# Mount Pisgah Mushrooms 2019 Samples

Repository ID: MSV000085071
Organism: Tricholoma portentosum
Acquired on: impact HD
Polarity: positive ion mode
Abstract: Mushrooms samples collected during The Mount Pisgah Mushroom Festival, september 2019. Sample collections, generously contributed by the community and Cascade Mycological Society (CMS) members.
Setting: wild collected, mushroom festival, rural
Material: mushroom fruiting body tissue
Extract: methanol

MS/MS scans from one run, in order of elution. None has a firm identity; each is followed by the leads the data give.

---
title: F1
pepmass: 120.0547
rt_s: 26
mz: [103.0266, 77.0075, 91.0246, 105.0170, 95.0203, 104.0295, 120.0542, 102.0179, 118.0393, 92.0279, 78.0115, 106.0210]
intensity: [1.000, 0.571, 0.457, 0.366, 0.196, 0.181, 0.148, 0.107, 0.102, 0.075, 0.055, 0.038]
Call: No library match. Formula: undetermined. Fragments with one fitting formula: 118.0393 C6H4N3+.

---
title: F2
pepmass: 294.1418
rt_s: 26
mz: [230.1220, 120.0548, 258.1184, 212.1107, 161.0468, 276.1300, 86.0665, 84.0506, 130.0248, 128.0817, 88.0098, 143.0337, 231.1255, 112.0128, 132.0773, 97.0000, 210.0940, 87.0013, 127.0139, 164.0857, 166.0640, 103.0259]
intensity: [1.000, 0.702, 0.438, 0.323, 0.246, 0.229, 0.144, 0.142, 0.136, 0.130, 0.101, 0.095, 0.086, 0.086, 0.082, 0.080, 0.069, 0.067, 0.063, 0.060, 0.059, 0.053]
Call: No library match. Formula: undetermined. Precursor loses H2O to 276.1300. Fragments with one fitting formula: 128.0817 C5H10N3O+.

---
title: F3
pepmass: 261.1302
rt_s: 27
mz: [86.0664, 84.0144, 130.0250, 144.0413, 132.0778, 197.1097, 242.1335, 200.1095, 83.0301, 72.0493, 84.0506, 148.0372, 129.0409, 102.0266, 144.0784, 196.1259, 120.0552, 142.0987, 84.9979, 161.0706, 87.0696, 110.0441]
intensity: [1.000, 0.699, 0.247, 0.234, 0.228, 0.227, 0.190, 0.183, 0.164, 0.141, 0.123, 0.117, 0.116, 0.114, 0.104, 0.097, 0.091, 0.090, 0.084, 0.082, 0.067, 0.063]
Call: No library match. Formula: undetermined. Fragments with one fitting formula: 120.0552 C6H6N3+.

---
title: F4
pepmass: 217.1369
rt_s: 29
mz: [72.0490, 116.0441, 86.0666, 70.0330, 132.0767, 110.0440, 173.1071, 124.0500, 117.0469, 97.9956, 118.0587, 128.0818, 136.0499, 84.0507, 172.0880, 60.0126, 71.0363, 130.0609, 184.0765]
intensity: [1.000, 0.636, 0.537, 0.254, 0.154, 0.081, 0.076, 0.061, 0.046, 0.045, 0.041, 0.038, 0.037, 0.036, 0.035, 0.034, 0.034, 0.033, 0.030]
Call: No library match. Formula: undetermined.

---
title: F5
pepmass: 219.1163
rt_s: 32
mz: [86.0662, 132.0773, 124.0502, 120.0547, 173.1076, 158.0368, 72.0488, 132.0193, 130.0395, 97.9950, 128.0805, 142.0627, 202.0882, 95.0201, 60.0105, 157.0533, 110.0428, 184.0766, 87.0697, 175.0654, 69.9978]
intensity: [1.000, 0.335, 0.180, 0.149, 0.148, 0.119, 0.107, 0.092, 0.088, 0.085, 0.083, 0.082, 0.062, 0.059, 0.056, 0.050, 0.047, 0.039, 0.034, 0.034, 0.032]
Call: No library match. Formula: undetermined.

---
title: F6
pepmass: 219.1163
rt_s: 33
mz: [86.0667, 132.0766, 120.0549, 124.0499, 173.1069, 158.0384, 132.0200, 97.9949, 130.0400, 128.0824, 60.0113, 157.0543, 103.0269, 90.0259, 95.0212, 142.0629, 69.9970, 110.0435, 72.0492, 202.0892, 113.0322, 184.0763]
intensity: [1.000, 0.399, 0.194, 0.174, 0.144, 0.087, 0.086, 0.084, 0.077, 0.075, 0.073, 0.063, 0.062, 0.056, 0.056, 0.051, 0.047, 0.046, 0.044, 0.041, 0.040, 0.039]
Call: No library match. Formula: undetermined.

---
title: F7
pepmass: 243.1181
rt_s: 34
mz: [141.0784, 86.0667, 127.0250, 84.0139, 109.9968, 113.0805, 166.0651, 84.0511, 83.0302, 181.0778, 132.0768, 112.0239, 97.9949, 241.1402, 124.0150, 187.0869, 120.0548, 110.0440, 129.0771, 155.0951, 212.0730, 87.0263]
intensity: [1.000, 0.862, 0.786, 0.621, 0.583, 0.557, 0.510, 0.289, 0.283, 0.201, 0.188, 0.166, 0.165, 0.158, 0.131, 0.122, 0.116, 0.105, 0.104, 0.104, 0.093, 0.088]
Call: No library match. Formula: undetermined.

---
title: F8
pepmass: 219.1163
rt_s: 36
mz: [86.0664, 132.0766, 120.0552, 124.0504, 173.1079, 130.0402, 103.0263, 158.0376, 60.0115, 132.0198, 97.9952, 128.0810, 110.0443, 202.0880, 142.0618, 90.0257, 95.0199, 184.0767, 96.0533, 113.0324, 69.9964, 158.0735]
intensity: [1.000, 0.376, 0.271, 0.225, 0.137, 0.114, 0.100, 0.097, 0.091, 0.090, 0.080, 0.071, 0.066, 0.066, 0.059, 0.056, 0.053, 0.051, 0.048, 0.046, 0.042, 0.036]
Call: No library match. Formula: undetermined.

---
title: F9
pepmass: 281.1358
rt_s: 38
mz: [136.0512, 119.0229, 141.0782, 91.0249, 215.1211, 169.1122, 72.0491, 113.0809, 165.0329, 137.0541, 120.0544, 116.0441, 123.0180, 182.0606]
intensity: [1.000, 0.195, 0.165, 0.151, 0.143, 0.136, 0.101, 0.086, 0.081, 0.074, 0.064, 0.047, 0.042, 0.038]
ion: ["C6H6N3O+", null, null, null, null, null, null, null, null, null, null, null, "C5H3N2O2+", null]
Call: Tentative composition C11H17N6O3+. Estimated probability 0.65.

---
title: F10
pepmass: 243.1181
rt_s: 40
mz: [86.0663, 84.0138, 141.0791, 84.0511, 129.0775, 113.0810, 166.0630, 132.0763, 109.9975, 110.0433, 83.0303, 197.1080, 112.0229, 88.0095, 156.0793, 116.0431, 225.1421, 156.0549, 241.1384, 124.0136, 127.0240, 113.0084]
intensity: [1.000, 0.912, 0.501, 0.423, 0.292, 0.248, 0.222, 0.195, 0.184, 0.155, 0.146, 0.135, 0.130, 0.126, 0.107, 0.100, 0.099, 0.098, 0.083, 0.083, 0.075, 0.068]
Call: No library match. Formula: undetermined.

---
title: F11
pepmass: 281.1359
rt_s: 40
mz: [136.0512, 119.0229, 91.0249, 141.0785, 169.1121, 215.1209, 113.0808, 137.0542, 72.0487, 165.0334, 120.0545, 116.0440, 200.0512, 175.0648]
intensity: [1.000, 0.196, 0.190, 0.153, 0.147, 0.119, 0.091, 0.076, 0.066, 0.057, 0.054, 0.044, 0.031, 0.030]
ion: ["C6H6N3O+", null, null, null, null, null, null, null, null, null, null, null, null, null]
Call: Tentative composition C11H17N6O3+. Estimated probability 0.65.

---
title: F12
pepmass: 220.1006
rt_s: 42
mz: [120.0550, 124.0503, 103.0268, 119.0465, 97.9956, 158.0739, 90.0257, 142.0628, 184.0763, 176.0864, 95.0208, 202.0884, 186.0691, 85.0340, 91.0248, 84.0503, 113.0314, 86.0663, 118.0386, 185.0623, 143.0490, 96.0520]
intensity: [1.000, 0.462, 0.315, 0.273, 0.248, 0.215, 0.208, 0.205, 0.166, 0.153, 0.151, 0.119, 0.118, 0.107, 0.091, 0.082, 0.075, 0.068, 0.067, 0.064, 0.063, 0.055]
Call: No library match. Formula: undetermined. Precursor loses H2O to 202.0884.

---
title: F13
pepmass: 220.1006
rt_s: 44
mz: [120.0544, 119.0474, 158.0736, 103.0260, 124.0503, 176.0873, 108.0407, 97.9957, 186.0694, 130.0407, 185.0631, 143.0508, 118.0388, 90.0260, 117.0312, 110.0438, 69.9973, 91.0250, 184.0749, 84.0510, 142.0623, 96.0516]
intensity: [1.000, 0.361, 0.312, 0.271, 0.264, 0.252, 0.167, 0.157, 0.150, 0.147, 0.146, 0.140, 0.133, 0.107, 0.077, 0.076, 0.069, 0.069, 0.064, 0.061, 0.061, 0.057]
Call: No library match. Formula: undetermined. Precursor loses H2O + NH3 to 185.0631.

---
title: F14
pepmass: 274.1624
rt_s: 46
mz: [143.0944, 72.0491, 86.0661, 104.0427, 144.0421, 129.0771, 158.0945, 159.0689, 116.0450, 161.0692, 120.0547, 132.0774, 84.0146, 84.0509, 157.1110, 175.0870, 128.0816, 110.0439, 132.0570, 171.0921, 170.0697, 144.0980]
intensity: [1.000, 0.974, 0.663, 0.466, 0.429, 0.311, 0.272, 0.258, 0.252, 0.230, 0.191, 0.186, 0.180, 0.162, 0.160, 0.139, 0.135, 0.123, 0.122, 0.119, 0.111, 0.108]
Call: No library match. Formula: undetermined. Fragments with one fitting formula: 128.0816 C5H10N3O+, 120.0547 C6H6N3+.

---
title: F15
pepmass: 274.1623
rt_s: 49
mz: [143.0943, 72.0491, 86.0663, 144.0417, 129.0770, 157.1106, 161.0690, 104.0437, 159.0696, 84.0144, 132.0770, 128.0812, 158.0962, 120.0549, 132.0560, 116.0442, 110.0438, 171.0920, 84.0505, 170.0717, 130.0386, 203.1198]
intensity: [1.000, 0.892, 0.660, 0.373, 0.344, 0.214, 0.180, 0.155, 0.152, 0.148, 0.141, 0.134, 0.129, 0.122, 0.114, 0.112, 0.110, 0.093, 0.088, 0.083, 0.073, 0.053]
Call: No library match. Formula: undetermined. Fragments with one fitting formula: 158.0962 C11H12N+, 128.0812 C5H10N3O+, 120.0549 C6H6N3+.

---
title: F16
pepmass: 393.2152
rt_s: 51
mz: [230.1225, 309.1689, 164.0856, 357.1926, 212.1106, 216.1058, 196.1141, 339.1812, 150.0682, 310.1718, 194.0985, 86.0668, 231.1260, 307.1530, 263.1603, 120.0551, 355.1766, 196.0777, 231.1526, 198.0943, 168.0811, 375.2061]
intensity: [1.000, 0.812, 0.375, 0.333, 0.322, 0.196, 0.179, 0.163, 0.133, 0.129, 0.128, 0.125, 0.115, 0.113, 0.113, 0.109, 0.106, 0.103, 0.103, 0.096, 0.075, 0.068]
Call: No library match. Formula: undetermined. Precursor loses 2 H2O to 357.1926, 3 H2O to 339.1812. Fragments with one fitting formula: 120.0551 C6H6N3+.

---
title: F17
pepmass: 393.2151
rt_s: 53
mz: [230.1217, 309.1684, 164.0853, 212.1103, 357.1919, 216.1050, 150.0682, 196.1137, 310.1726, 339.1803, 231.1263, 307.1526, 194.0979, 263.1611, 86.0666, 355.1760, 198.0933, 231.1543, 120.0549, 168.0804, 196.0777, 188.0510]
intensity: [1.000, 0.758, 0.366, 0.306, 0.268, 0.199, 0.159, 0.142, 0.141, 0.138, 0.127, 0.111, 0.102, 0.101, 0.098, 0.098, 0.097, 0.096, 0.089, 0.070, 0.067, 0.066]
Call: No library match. Formula: undetermined. Precursor loses 2 H2O to 357.1919. Fragments with one fitting formula: 120.0549 C6H6N3+.

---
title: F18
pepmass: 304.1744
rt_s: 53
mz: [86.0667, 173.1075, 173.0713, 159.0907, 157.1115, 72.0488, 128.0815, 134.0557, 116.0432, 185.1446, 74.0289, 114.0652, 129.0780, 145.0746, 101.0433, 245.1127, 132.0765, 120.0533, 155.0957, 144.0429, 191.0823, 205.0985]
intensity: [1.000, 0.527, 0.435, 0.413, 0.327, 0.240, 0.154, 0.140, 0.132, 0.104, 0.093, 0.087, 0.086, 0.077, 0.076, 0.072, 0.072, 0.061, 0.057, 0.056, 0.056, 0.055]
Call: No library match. Formula: undetermined. Fragments with one fitting formula: 128.0815 C5H10N3O+.

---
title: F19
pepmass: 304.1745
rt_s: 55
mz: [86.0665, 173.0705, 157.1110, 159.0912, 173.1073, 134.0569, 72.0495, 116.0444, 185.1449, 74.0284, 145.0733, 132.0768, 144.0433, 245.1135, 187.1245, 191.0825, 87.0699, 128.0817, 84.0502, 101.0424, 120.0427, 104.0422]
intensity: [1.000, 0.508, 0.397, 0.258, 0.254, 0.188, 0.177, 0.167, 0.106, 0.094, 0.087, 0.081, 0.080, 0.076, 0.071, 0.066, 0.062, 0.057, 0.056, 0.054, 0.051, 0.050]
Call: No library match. Formula: undetermined. Fragments with one fitting formula: 159.0912 C10H11N2+, 128.0817 C5H10N3O+. Commonly read as 159.0912 (tryptophan immonium), though other structures fit.

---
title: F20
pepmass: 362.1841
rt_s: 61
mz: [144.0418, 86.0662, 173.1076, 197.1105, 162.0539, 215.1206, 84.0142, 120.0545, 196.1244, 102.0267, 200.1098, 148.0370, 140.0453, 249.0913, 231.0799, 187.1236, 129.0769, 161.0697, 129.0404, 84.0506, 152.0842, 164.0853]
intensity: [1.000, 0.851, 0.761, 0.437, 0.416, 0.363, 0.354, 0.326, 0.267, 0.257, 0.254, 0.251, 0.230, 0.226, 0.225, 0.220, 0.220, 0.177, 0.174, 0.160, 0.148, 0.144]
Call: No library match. Formula: undetermined. Fragments with one fitting formula: 173.1076 C11H13N2+, 140.0453 C5H6N3O2+.

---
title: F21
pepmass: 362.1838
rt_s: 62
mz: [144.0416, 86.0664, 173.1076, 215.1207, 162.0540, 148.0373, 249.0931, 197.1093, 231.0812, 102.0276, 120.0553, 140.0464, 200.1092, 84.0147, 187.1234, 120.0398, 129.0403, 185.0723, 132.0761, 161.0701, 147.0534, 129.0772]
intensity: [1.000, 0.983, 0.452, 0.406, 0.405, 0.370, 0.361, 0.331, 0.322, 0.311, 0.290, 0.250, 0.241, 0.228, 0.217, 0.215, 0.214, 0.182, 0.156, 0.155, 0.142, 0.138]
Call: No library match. Formula: undetermined. Fragments with one fitting formula: 173.1076 C11H13N2+, 120.0553 C6H6N3+.

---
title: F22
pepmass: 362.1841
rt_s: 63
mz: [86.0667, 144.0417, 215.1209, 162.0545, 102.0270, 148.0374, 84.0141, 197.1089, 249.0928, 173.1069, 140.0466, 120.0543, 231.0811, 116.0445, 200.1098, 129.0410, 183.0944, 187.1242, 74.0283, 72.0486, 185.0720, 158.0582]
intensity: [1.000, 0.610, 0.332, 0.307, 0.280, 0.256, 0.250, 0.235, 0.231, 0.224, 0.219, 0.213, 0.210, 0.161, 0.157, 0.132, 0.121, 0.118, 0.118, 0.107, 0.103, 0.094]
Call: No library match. Formula: undetermined. Fragments with one fitting formula: 173.1069 C11H13N2+.
